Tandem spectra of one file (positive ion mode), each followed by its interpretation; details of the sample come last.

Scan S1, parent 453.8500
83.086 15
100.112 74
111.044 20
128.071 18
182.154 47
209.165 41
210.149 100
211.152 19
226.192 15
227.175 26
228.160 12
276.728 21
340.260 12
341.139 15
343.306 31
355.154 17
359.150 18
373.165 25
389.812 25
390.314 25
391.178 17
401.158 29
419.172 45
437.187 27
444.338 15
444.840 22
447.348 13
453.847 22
Low-mass fragments fit 128.071 C6H10NO2+, 111.044 C6H7O2+, 100.112 C6H14N+, 83.086 C6H11+. No confident formula. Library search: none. tR 5.9 min.

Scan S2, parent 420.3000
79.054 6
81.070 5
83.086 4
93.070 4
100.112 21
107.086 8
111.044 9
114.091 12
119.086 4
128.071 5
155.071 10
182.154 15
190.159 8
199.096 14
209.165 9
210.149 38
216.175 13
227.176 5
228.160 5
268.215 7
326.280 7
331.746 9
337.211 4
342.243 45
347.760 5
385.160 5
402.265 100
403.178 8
Low-mass fragments fit 155.071 C8H11O3+, 128.071 C6H10NO2+, 114.091 C6H12NO+, 111.044 C6H7O2+, 107.086 C8H11+, 100.112 C6H14N+, 79.054 C6H7+. No confident formula. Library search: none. tR 6.3 min.

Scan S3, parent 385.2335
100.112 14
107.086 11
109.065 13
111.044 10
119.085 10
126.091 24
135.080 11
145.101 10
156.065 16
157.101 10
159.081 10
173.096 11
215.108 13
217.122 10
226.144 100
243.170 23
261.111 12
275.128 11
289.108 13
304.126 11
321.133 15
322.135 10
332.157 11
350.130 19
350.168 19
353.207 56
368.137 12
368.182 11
Mass differences fit CH4O to 353.207. Low-mass fragments fit 157.101 C12H13+, 156.065 C7H10NO3+, 145.101 C11H13+, 135.080 C9H11O+, 126.091 C7H12NO+, 119.085 C9H11+, 111.044 C6H7O2+, 109.065 C7H9O+, 107.086 C8H11+, 100.112 C6H14N+. Candidate ion formulas, none certain: C19H33N2O6+ (57% of fragment height). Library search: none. tR 5.2 min.

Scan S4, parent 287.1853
81.070 70 C6H9+
85.065 37 C5H9O+
93.070 54 C7H9+
95.086 54 C7H11+
97.101 65 C7H13+
99.081 54 C6H11O+
105.070 46 C8H9+
107.086 71 C8H11+
109.101 45 C8H13+
119.086 52 C9H11+
121.101 38 C9H13+
125.096 100 C8H13O+
131.086 45 C10H11+
135.081 42 C9H11O+
145.101 40 C11H13+
157.101 39 C12H13+
159.081 41
159.117 44 C12H15+
171.117 40 C13H15+
177.092 39
189.113 67 C9H17O4+ (loss of C6H10O)
191.143 42 C13H19O+ (loss of C2H8O4)
219.138 40 C14H19O2+ (loss of CH8O3)
223.130 44
241.123 45
251.164 64 C15H23O3+ (loss of 2 H2O)
270.185 65
287.188 54 precursor
Likely formula C15H26O5 ([M+H]+, ion C15H27O5+). tR 6.5 min.

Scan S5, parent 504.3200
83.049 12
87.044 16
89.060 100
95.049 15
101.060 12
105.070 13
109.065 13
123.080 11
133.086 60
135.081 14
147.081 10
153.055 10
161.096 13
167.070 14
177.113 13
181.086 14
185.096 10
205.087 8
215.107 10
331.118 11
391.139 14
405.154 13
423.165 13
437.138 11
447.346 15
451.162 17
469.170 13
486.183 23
Low-mass fragments fit 153.055 C8H9O3+, 135.081 C9H11O+, 133.086 C6H13O3+, 123.080 C8H11O+, 109.065 C7H9O+, 105.070 C8H9+, 101.060 C5H9O2+, 95.049 C6H7O+, 89.060 C4H9O2+, 87.044 C4H7O2+, 83.049 C5H7O+. Often a marker: 133.086 (polyethylene glycol unit), 89.060 (polyethylene glycol unit); isomers are possible. No confident formula. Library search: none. tR 5.3 min.

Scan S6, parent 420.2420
79.054 6 C6H7+
81.070 15 C6H9+
91.054 6 C7H7+
93.070 9 C7H9+
95.086 17 C7H11+
105.070 7 C8H9+
107.086 7 C8H11+
109.101 8 C8H13+
111.044 6 C6H7O2+
119.086 10 C9H11+
121.101 13 C9H13+
123.117 6 C9H15+
126.022 100 C2H8NO3S+
133.101 13 C10H13+
135.117 10 C10H15+
147.117 9 C11H15+
161.133 7 C12H17+
175.148 6 C13H19+
195.065 16 C10H11O4+
201.112 12 C10H17O4+
202.116 11
217.195 33 C16H25+
231.211 6 C17H27+
236.059 12 C8H14NO5S+
241.196 7 C18H25+
259.206 15 C18H27O+
384.221 7 C20H34NO4S+ (loss of 2 H2O)
402.230 16
Likely formula C20H37NO6S ([M+H]+, ion C20H38NO6S+). tR 7.8 min.

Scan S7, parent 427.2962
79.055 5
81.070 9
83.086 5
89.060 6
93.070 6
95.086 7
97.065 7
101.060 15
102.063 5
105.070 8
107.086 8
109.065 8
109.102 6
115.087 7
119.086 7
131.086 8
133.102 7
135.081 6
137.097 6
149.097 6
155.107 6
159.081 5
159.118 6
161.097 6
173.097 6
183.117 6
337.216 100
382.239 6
Candidate ion formulas, none certain: C26H39N2O3+ (88% of fragment height). If right, neutral C26H38N2O3, [M+H]+. Assuming C26H39N2O3+: fragment formulas: 382.239 C24H32NO3+, 337.216 C23H29O2+, 183.117 C14H15+, 173.097 C12H13O+, 161.097 C11H13O+, 159.118 C12H15+, 159.081 C11H11O+, 155.107 C9H15O2+, 149.097 C10H13O+, 137.097 C9H13O+, 135.081 C9H11O+, 133.102 C10H13+, 131.086 C10H11+, 119.086 C9H11+, 115.087 C5H11N2O+, 109.102 C8H13+, 109.065 C7H9O+, 107.086 C8H11+, 105.070 C8H9+, 101.060 C5H9O2+, 97.065 C6H9O+, 95.086 C7H11+, 93.070 C7H9+, 83.086 C6H11+, 81.070 C6H9+, 79.055 C6H7+. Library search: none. tR 7.9 min.

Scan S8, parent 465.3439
95.049 3
98.097 47 C6H12N+
107.085 3
109.065 3
112.112 15 C7H14N+
113.060 3
119.086 3
123.081 2
126.091 100 C7H12NO+
145.101 2
147.081 2
149.097 3
157.101 3
161.096 3
211.112 3
225.128 2
225.196 14 C13H25N2O+
239.176 3
334.248 10 C19H32N3O2+
341.138 3
352.260 87 C19H34N3O3+
383.148 2
383.185 3
387.146 3
401.159 3
419.172 3
447.155 5
447.345 4
Ion formula probably C25H45N4O4+. tR 5.7 min.

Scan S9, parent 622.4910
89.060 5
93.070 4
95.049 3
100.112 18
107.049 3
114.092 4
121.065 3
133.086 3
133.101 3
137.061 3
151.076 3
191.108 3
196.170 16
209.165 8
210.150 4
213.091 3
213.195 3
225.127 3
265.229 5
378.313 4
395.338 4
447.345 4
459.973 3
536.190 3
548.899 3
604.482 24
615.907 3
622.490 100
Mass differences fit H2O to 604.482. Low-mass fragments fit 151.076 C9H11O2+, 133.101 C10H13+, 133.086 C6H13O3+, 121.065 C8H9O+, 114.092 C6H12NO+, 107.049 C7H7O+, 100.112 C6H14N+, 95.049 C6H7O+, 93.070 C7H9+, 89.060 C4H9O2+. Often a marker: 89.060 (polyethylene glycol unit); isomers are possible. No confident formula. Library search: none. tR 6.5 min.

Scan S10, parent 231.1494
85.065 1
88.112 3
89.116 2
93.070 1
111.044 2
112.047 1
117.070 1
143.085 1
144.081 100 C10H10N+ (loss of C4H9NO)
145.101 1
157.101 2
161.108 4 C10H13N2+ (loss of C4H6O)
170.154 5
171.117 2
171.158 24
185.096 1
185.132 2
198.149 3
199.152 35
213.091 3
213.127 1
214.081 2
214.123 4 C14H16NO+ (loss of NH3)
Likely formula C14H18N2O ([M+H]+, ion C14H19N2O+). tR 7.1 min.

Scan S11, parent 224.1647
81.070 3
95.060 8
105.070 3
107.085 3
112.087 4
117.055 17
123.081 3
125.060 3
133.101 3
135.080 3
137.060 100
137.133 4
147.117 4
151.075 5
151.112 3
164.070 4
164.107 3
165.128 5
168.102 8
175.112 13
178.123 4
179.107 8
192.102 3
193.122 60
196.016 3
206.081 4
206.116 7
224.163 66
Mass differences fit CH5N to 193.122. Candidate ion formulas, none certain: C13H22NO2+ (71% of fragment height). Assuming C13H22NO2+: main product ions: 193.122 C12H17O2+, 179.107 C11H15O2+, 175.112 C12H15O+, 168.102 C9H14NO2+, 165.128 C11H17O+, 151.075 C9H11O2+, 147.117 C11H15+, 137.133 C10H17+, 137.060 C8H9O2+. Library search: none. tR 4.2 min.

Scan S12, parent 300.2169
81.070 13 C6H9+
83.086 11 C6H11+
93.070 7 C7H9+
95.086 13 C7H11+
97.065 8 C6H9O+
97.101 7 C7H13+
107.086 12 C8H11+
109.101 4
111.080 5 C7H11O+
121.101 10 C9H13+
125.096 4
131.086 3
139.075 15 C8H11O2+
163.148 23 C12H19+
173.132 9 C13H17+
180.175 32 C12H22N+
181.159 10 C12H21O+
198.186 5 C12H24NO+
205.122 5 C13H17O2+ (loss of C3H13NO2)
208.169 5 C13H22NO+ (loss of C3H8O3)
219.138 4 C14H19O2+ (loss of C2H11NO2)
223.133 7 C13H19O3+ (loss of C3H11NO)
226.180 100 C13H24NO2+ (loss of C3H6O2)
237.149 4
245.175 14 C13H25O4+ (loss of C3H5N)
247.170 5 C16H23O2+ (loss of 2 H2O + NH3)
265.144 11
283.154 13
Likely formula C16H29NO4 ([M+H]+, ion C16H30NO4+). tR 6.8 min.

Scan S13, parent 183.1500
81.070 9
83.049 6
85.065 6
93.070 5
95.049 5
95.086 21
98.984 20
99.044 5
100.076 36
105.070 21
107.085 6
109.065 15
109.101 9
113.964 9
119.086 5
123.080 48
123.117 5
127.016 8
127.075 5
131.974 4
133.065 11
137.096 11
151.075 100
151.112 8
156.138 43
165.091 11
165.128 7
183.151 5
Mass differences fit HCN to 156.138. Low-mass fragments fit 156.138 C9H18NO+, 151.112 C10H15O+, 137.096 C9H13O+, 123.080 C8H11O+, 109.101 C8H13+, 109.065 C7H9O+, 107.085 C8H11+, 100.076 C5H10NO+, 95.086 C7H11+, 85.065 C5H9O+, 83.049 C5H7O+, 81.070 C6H9+. No confident formula. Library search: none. tR 5.8 min.

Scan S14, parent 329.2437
81.070 3
93.070 2
95.086 3
97.065 2
105.070 2
107.086 2
114.092 100 C6H12NO+
121.101 3
123.081 2
131.086 2
131.118 7 C6H15N2O+
139.112 3
149.097 2
153.128 2
157.101 2
159.117 2
173.096 2
184.134 6 C10H18NO2+
187.112 2
191.107 2
224.165 3
269.158 2
270.170 21 C14H24NO4+ (loss of C3H9N)
279.206 4
283.169 2
297.217 4 C16H29N2O3+ (loss of CH4O)
311.163 3
329.243 11 precursor
Likely formula C17H32N2O4 ([M+H]+, ion C17H33N2O4+). tR 6.7 min.
Ranked candidates for C17H32N2O4 [M+H]+: CC(=O)NCCCCNC(=O)CCCCCCCCCC(=O)O (in silico) (0.21); not listed (0.79)

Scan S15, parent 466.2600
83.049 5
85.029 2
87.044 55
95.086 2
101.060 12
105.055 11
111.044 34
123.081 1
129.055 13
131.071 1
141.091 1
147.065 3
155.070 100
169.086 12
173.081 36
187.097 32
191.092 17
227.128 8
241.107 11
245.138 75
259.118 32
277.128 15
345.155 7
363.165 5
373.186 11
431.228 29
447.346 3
Low-mass fragments fit 173.081 C8H13O4+, 155.070 C8H11O3+, 129.055 C6H9O3+, 111.044 C6H7O2+, 105.055 C4H9O3+, 101.060 C5H9O2+, 87.044 C4H7O2+. No confident formula. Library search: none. tR 7.2 min.

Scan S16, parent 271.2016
79.054 23 C6H7+
81.070 28 C6H9+
93.070 29 C7H9+
95.049 29 C6H7O+
95.086 24 C7H11+
97.065 97 C6H9O+
105.070 30 C8H9+
107.086 30 C8H11+
109.065 26 C7H9O+
109.101 23 C8H13+
112.112 100 C7H14N+
115.075 24 C6H11O2+
119.085 36 C9H11+
121.065 25 C8H9O+
123.080 22 C8H11O+
133.065 22 C9H9O+
133.101 39 C10H13+
139.075 23 C8H11O2+
147.081 25 C10H11O+
151.076 28
161.060 23
161.096 30 C11H13O+
165.091 33
175.112 23 C12H15O+ (loss of C2H12N2O2)
179.106 26 C11H15O2+ (loss of C3H12N2O)
193.086 33
193.122 23 C12H17O2+ (loss of C2H10N2O)
271.205 54 precursor
Ion formula probably C14H27N2O3+. Another ion of the same compound would help confirm this. tR 5.7 min.

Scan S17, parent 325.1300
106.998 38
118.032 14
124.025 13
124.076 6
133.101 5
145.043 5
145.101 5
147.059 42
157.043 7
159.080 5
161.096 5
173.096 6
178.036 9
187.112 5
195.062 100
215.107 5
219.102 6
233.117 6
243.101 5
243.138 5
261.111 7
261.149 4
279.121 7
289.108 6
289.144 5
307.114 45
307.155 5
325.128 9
Low-mass fragments fit 133.101 C10H13+, 124.076 C7H10NO+. No confident formula. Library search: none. tR 4.7 min.

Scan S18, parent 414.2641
81.070 23 C6H9+
85.029 55 C4H5O2+
93.070 15 C7H9+
95.086 24 C7H11+
97.065 13 C6H9O+
107.086 14 C8H11+
109.065 14 C7H9O+
109.101 25 C8H13+
113.060 15 C6H9O2+
119.086 20 C9H11+
121.101 17 C9H13+
123.081 19 C8H11O+
147.117 12 C11H15+
149.096 15 C10H13O+
161.097 12 C11H13O+
291.196 17 C18H27O3+
304.299 25
305.211 14 C19H29O3+
322.311 51
340.322 18
347.185 13
351.196 100 C23H27O3+ (loss of C2H9NO)
361.202 14
365.159 23
369.207 83 C23H29O4+ (loss of C2H7N)
378.338 31
379.174 16
396.349 20
Ion formula probably C25H36NO4+. tR 8.1 min.

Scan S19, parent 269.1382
93.070 5 C7H9+
95.049 6 C6H7O+
97.065 8 C6H9O+
107.086 5 C8H11+
109.065 6 C7H9O+
119.086 5 C9H11+
121.065 5 C8H9O+
123.080 8 C8H11O+
125.060 5 C7H9O2+
127.075 12 C7H11O2+
139.075 7 C8H11O2+
145.101 5 C11H13+
149.060 9 C9H9O2+
149.096 7 C10H13O+
151.039 6 C8H7O3+
159.116 5 C12H15+
163.112 5 C11H15O+
167.070 25 C9H11O3+
177.091 5 C11H13O2+ (loss of C3H8O3)
191.107 8 C12H15O2+ (loss of C2H6O3)
205.122 20 C13H17O2+ (loss of CH2O2 + H2O)
207.138 7 C13H19O2+ (loss of CH2O3)
209.117 7 C12H17O3+ (loss of C2H4O2)
223.133 33 C13H19O3+ (loss of CH2O2)
233.117 12 C14H17O3+ (loss of 2 H2O)
251.126 55
251.148 11
269.137 100 precursor
Likely formula C14H20O5 ([M+H]+, ion C14H21O5+). tR 5.6 min.

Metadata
Source given for the study: environmental samples
Acquired on: Q Exactive
Preparation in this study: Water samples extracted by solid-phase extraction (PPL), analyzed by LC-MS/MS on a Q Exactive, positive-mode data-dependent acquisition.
Setting: coral reef, Moorea
Extract: solid-phase extraction (PPL)
Material: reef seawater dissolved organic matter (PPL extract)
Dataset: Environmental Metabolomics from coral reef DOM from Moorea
